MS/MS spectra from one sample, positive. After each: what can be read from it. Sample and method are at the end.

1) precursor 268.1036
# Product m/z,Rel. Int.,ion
59.049,5,C3H7O+
136.062,100,C5H6N5+
Best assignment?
Tentative composition C10H14N5O4+. Elutes at 390 s. Collision energy 40.
Ranked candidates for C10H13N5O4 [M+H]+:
13% Adenosine, Nc1ncnc2c1ncn2C1OC(CO)C(O)C1O
87% none of these

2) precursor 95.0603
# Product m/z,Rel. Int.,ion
54.034,100,C3H4N+
67.531,4,
69.781,3,
83.405,3,
86.490,3,
88.786,3,
95.060,46,precursor
Best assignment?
The ion is C5H7N2+. A better scan would help confirm this. Elutes at 377 s. Collision energy 40.

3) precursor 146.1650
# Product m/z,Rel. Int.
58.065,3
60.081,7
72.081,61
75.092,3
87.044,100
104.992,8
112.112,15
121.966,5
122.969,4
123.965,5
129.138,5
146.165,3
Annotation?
[M+H]+ of C7H19N3, probably spermidine, NCCCCNCCCN. Much of the strong signal is not assigned to this ion. The spectrum may be mixed. Elutes at 392 s. Collision energy 40.

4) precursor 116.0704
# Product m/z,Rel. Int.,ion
70.065,100,C4H8N+
116.071,27,precursor
Annotation?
Likely Proline, O=C(O)C1CCCN1 or a close isomer (C5H9NO2, [M+H]+). Class: Carboxylic acids and derivatives. Elutes at 382 s. Collision energy 40.
Ranked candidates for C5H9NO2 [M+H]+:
49% Proline, O=C(O)C1CCCN1
51% none of these

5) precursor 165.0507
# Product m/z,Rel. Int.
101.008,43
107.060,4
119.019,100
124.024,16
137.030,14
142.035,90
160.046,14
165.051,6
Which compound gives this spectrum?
Reads as magnesium adduct ion (MgC6H9N2O2+). Elutes at 389 s. Collision energy 40.

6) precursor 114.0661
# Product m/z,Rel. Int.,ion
72.044,1,C3H6NO+
86.071,16,C3H8N3+
114.066,100,precursor
Identity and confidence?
[M+H]+ of C4H7N3O; a weak lead is Creatinine, CN1CC(=O)NC1=N or something close to it. Elutes at 392 s. Collision energy 40.
Ranked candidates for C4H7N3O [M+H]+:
34% Creatinine, CN1CC(=O)NC1=N
66% none of these

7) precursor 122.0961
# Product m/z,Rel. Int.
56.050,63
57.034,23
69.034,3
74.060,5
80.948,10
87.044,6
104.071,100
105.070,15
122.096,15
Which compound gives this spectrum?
The ion is C8H12N+. The spectrum may be mixed. Elutes at 397 s. Collision energy 40.

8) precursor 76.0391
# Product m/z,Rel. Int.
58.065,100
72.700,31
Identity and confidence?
Tentative composition C2H6NO2+. A better scan would help confirm this. Much of the strong signal is not assigned to this ion. Elutes at 400 s. Collision energy 40.

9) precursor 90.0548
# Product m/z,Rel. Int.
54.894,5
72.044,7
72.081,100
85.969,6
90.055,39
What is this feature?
Tentative composition C3H8NO2+. Much of the strong signal is not assigned to this ion. Elutes at 390 s. Collision energy 40.

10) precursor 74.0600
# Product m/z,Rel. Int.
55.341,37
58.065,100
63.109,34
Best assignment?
The ion is C3H8NO+. A better scan would help confirm this. Elutes at 375 s. Collision energy 40.

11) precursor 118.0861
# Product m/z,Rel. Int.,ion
55.055,9,C4H7+
72.081,100,C4H10N+
118.086,3,precursor
Which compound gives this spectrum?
The ion is C5H12NO2+. Elutes at 380 s. Collision energy 40.

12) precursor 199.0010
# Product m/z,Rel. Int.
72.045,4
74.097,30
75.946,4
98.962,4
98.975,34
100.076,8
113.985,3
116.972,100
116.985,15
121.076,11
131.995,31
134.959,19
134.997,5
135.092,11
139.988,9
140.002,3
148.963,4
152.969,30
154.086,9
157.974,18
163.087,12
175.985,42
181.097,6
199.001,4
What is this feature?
Likely inorganic or metal-containing ion. Elutes at 377 s. Collision energy 40.

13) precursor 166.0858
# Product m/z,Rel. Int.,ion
71.026,6,
94.065,8,C6H8N+
101.008,8,
102.009,13,
119.019,19,
120.020,40,C7H4O2+•
120.081,100,C8H10N+
124.087,14,
125.025,7,
138.031,11,
143.036,42,
148.076,7,C9H10NO+
149.045,7,
158.849,6,
161.047,17,
166.085,12,precursor
Best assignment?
[M+H]+ of C9H11NO2; a weak lead is Phenylalanine, NC(Cc1ccccc1)C(=O)O or something close to it. The spectrum may be mixed. Elutes at 395 s. Collision energy 40.
Ranked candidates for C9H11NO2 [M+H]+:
40% Phenylalanine, NC(Cc1ccccc1)C(=O)O
4% phenyl-Alanine, CC(Nc1ccccc1)C(=O)O
56% none of these

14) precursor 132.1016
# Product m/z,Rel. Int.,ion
69.070,6,C5H9+
86.096,100,C5H12N+
What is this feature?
[M+H]+ of C6H13NO2; a weak lead is Isoleucine, CCC(C)C(N)C(=O)O or something close to it. Class: Carboxylic acids and derivatives. Elutes at 400 s. Collision energy 40.
Ranked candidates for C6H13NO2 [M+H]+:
32% Isoleucine, CCC(C)C(N)C(=O)O
9% Leucine, CC(C)CC(N)C(=O)O
3% Norleucine, CCCCC(N)C(=O)O
56% none of these

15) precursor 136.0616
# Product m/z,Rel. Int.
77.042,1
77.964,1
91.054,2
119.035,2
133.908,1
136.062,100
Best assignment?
Tentative composition C5H6N5+. Elutes at 383 s. Collision energy 40.

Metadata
Organism: Mus musculus
Acquired on: Thermo Q Exactive Plus Orbitrap
Treatment: untreated
Material: bone marrow-derived macrophages
Genotype: ApoE knockout
Run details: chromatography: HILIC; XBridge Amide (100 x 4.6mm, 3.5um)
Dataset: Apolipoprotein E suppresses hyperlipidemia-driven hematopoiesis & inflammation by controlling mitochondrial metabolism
